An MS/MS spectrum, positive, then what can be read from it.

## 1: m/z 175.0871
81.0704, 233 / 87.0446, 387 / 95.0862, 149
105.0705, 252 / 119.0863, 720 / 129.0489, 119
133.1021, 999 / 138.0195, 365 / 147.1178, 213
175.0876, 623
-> Best ion formula, uncertain: C10H11N2O+. Collision energy 30.

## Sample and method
MS platform: Thermo Orbitrap Exploris 480
Study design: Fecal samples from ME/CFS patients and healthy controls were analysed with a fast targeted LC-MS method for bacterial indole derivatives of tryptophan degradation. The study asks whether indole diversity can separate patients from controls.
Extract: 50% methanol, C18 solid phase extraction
Material: feces
Clinical group: ME/CFS patient
Sample: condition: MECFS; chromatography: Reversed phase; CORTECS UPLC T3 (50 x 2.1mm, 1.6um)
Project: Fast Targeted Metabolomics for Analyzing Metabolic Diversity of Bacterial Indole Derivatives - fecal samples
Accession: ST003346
